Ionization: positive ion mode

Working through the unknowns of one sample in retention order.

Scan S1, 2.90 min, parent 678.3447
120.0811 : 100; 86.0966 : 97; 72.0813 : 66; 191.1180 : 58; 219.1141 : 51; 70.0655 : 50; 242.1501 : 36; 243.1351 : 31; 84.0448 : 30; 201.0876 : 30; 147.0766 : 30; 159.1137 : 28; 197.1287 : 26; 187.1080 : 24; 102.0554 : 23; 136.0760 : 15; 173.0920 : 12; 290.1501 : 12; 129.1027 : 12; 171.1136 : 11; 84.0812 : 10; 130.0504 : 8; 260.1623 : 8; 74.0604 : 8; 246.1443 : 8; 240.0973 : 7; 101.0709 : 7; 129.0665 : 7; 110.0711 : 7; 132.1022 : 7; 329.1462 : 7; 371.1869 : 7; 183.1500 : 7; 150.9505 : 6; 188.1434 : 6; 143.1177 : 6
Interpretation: Low-mass fragments fit 173.0920 C7H13N2O3+, 147.0766 C5H11N2O3+, 136.0760 C8H10NO+, 132.1022 C6H14NO2+, 130.0504 C5H8NO3+, 129.1027 C6H13N2O+, 120.0811 C8H10N+, 110.0711 C5H8N3+, 102.0554 C4H8NO2+, 101.0709 C4H9N2O+, 86.0966 C5H12N+, 84.0812 C5H10N+, 84.0448 C4H6NO+, 74.0604 C3H8NO+, 72.0813 C4H10N+, 70.0655 C4H8N+.

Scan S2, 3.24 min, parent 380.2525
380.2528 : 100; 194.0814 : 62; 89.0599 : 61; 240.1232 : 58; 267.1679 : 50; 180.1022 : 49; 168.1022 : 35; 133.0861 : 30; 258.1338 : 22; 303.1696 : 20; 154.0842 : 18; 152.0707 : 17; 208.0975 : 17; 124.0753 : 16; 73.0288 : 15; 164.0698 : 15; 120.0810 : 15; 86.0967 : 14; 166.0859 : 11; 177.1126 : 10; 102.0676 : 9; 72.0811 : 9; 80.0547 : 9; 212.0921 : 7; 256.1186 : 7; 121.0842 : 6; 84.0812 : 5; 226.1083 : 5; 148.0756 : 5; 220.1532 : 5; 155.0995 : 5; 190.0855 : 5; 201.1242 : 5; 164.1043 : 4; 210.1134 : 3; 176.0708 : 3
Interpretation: Best ion formula, uncertain: C18H35N3NaO4+. This scan alone may not settle the call.
Peak assignments: 380.2528 C18H35N3NaO4+ (precursor); 267.1679 C12H24N2NaO3+ (C6H11NO lost); 240.1232 C12H18NO4+ (C6H17N2Na lost); 226.1083 C11H16NO4+ (C7H19N2Na lost); 212.0921 C10H14NO4+ (C8H21N2Na lost); 210.1134 C11H16NO3+ (C7H19N2NaO lost); 208.0975 C11H14NO3+ (C7H21N2NaO lost); 194.0814 C10H12NO3+ (C8H23N2NaO lost); 190.0855 C11H12NO2+ (C7H23N2NaO2 lost); 180.1022 C10H14NO2+; 176.0708 C10H10NO2+; 168.1022 C9H14NO2+; 166.0859 C9H12NO2+; 164.1043 C8H15NNaO+; 164.0698 C9H10NO2+; 154.0842 C6H13NNaO2+; 152.0707 C8H10NO2+; 148.0756 C9H10NO+; 124.0753 C7H10NO+; 120.0810 C8H10N+; 86.0967 C5H12N+; 84.0812 C5H10N+; 73.0288 C3H5O2+; 72.0811 C4H10N+

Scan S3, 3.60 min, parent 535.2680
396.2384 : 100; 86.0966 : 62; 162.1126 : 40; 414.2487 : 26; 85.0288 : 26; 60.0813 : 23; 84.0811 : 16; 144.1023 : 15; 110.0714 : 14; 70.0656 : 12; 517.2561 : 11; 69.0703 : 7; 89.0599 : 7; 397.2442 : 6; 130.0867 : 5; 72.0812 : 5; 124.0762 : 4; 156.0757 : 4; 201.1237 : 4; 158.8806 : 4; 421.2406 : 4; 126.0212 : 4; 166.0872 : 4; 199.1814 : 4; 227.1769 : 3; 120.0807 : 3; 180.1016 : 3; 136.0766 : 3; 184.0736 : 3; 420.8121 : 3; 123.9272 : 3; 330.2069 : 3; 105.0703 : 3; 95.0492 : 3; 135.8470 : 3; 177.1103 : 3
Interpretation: Mass differences fit H2O to 517.2561. Low-mass fragments fit 144.1023 C7H14NO2+, 130.0867 C6H12NO2+, 110.0714 C5H8N3+, 89.0599 C4H9O2+, 86.0966 C5H12N+, 85.0288 C4H5O2+, 84.0811 C5H10N+, 70.0656 C4H8N+, 69.0703 C5H9+, 60.0813 C3H10N+.

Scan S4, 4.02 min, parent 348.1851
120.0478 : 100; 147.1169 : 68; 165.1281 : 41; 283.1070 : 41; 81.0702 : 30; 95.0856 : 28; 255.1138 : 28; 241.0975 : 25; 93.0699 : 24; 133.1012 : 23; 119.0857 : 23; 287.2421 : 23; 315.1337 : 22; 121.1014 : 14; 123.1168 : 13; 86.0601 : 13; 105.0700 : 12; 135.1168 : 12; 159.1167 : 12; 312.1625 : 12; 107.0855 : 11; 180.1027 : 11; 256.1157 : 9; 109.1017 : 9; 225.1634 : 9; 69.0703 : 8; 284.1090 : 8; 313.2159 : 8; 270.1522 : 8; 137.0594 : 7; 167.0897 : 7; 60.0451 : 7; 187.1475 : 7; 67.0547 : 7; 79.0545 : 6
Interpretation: Candidate ion formulas, none certain: C16H30NO5S+ (84% of fragment height). Low-mass fragments fit 165.1281 C11H17O+, 159.1167 C12H15+, 147.1169 C11H15+, 135.1168 C10H15+, 133.1012 C10H13+, 123.1168 C9H15+, 121.1014 C9H13+, 119.0857 C9H11+, 109.1017 C8H13+, 107.0855 C8H11+, 105.0700 C8H9+, 95.0856 C7H11+, 93.0699 C7H9+, 86.0601 C4H8NO+, 81.0702 C6H9+, 79.0545 C6H7+, 69.0703 C5H9+, 67.0547 C5H7+, 60.0451 C2H6NO+.

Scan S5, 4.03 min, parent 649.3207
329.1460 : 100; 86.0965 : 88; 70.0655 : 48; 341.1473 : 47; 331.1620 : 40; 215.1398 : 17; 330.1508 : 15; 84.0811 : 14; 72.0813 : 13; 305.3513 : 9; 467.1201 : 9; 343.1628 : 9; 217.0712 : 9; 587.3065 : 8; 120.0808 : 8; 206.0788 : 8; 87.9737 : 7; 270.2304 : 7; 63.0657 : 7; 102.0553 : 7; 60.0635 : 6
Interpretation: Best ion formula, uncertain: C33H46N4NaO8+. Another ion of the same compound would help confirm this.
Peak assignments: 467.1201 C20H20N4NaO8+ (C13H26 lost); 206.0788 C9H13NNaO3+; 120.0808 C8H10N+; 102.0553 C4H8NO2+; 86.0965 C5H12N+; 84.0811 C5H10N+; 72.0813 C4H10N+; 70.0655 C4H8N+

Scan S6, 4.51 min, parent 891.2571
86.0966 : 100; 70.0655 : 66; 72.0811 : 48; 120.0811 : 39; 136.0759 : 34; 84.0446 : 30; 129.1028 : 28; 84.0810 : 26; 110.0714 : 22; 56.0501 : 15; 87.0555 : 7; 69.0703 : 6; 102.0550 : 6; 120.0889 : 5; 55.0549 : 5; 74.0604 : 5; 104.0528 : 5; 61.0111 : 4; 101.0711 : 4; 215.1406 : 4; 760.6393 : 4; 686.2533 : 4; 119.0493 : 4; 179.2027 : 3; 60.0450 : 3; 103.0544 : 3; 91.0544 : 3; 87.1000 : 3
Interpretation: Low-mass fragments fit 136.0759 C8H10NO+, 129.1028 C6H13N2O+, 120.0811 C8H10N+, 110.0714 C5H8N3+, 102.0550 C4H8NO2+, 87.0555 C3H7N2O+, 86.0966 C5H12N+, 84.0810 C5H10N+, 84.0446 C4H6NO+, 74.0604 C3H8NO+, 72.0811 C4H10N+, 70.0655 C4H8N+, 69.0703 C5H9+, 56.0501 C3H6N+, 55.0549 C4H7+.

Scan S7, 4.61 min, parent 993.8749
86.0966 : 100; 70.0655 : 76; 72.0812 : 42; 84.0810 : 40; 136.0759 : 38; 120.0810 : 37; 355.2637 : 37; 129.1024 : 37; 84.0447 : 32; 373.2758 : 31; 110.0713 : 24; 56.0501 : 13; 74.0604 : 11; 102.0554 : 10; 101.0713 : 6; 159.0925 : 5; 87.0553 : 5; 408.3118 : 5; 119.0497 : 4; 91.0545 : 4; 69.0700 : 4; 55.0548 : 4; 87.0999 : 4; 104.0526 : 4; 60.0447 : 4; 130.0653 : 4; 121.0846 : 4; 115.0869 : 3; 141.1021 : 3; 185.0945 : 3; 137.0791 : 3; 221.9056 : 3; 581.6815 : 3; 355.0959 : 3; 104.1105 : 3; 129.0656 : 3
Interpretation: Low-mass fragments fit 136.0759 C8H10NO+, 129.1024 C6H13N2O+, 120.0810 C8H10N+, 110.0713 C5H8N3+, 102.0554 C4H8NO2+, 101.0713 C4H9N2O+, 86.0966 C5H12N+, 84.0810 C5H10N+, 84.0447 C4H6NO+, 74.0604 C3H8NO+, 72.0812 C4H10N+, 70.0655 C4H8N+, 56.0501 C3H6N+.

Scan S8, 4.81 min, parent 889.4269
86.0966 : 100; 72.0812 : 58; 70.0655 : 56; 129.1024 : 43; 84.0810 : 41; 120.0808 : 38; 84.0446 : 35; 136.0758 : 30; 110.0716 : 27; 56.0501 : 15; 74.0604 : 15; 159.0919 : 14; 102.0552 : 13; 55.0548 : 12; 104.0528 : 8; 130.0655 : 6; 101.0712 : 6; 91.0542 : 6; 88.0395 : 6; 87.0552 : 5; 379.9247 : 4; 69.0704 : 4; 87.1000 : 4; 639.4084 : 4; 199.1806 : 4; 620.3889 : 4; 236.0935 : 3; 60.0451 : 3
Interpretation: Low-mass fragments fit 159.0919 C10H11N2+, 130.0655 C9H8N+, 129.1024 C6H13N2O+, 120.0808 C8H10N+, 102.0552 C4H8NO2+, 101.0712 C4H9N2O+, 91.0542 C7H7+, 88.0395 C3H6NO2+, 87.0552 C3H7N2O+, 86.0966 C5H12N+, 84.0810 C5H10N+, 84.0446 C4H6NO+, 74.0604 C3H8NO+, 72.0812 C4H10N+, 70.0655 C4H8N+, 56.0501 C3H6N+, 55.0548 C4H7+.

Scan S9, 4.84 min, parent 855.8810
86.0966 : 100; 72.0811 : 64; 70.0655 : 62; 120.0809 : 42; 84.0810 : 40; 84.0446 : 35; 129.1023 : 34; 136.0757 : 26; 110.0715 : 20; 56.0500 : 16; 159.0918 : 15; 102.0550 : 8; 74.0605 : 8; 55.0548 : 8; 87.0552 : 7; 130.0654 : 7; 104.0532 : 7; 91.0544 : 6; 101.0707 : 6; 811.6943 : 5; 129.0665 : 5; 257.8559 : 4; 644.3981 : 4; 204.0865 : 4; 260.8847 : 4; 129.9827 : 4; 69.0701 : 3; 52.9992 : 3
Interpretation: Low-mass fragments fit 159.0918 C10H11N2+, 130.0654 C9H8N+, 120.0809 C8H10N+, 102.0550 C4H8NO2+, 101.0707 C4H9N2O+, 91.0544 C7H7+, 87.0552 C3H7N2O+, 86.0966 C5H12N+, 84.0810 C5H10N+, 84.0446 C4H6NO+, 74.0605 C3H8NO+, 72.0811 C4H10N+, 70.0655 C4H8N+, 56.0500 C3H6N+, 55.0548 C4H7+.

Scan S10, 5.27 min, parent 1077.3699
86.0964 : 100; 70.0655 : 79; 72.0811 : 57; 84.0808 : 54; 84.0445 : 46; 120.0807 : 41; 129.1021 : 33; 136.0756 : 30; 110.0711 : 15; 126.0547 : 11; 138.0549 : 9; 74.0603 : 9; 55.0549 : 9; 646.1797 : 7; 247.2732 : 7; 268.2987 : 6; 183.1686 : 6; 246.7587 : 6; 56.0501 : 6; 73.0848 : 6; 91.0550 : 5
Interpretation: Low-mass fragments fit 120.0807 C8H10N+, 110.0711 C5H8N3+, 91.0550 C7H7+, 86.0964 C5H12N+, 84.0808 C5H10N+, 84.0445 C4H6NO+, 74.0603 C3H8NO+, 72.0811 C4H10N+, 70.0655 C4H8N+, 56.0501 C3H6N+, 55.0549 C4H7+.

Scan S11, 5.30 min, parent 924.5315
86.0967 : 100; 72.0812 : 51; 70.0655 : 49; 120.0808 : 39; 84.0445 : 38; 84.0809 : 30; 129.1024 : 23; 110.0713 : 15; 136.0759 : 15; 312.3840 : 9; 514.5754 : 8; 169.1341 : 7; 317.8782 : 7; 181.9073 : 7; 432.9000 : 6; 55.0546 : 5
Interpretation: Low-mass fragments fit 169.1341 C9H17N2O+, 136.0759 C8H10NO+, 129.1024 C6H13N2O+, 120.0808 C8H10N+, 110.0713 C5H8N3+, 86.0967 C5H12N+, 84.0809 C5H10N+, 84.0445 C4H6NO+, 72.0812 C4H10N+, 70.0655 C4H8N+, 55.0546 C4H7+.

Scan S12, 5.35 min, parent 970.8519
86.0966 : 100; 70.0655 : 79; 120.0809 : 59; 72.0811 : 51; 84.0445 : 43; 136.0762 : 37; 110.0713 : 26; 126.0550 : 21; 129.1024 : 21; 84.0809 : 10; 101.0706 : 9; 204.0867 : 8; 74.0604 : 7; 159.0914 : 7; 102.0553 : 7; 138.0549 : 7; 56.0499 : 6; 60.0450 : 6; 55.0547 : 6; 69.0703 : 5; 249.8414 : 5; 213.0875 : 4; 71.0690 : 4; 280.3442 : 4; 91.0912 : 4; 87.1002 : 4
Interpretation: Low-mass fragments fit 159.0914 C10H11N2+, 136.0762 C8H10NO+, 129.1024 C6H13N2O+, 120.0809 C8H10N+, 110.0713 C5H8N3+, 102.0553 C4H8NO2+, 101.0706 C4H9N2O+, 86.0966 C5H12N+, 84.0809 C5H10N+, 84.0445 C4H6NO+, 74.0604 C3H8NO+, 72.0811 C4H10N+, 70.0655 C4H8N+, 60.0450 C2H6NO+, 56.0499 C3H6N+, 55.0547 C4H7+.

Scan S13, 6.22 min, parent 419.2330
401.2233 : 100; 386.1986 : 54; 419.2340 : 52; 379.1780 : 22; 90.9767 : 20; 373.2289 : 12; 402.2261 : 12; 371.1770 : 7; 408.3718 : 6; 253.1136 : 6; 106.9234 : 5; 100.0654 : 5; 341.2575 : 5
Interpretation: Candidate ion formulas, none certain: C26H31N2O3+ (49% of fragment height). The first would be C26H30N2O3 as [M+H]+. Assuming C26H31N2O3+: peaks explained: 401.2233 C26H29N2O2+, 373.2289 C25H29N2O+, 371.1770 C24H23N2O2+. Mass differences fit H2O to 401.2233, CH2O2 to 373.2289.

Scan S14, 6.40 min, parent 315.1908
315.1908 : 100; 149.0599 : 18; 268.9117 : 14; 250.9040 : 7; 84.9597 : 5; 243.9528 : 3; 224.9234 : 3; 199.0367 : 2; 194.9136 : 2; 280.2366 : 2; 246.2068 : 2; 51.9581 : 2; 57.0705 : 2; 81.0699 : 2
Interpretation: Low-mass fragments fit 81.0699 C6H9+, 57.0705 C4H9+.

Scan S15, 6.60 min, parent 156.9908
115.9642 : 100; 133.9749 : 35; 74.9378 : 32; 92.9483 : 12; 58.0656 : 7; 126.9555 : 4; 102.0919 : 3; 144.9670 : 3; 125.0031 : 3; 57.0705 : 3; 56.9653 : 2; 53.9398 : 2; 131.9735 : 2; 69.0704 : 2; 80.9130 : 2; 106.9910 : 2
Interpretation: Reads as inorganic or metal-containing ion.
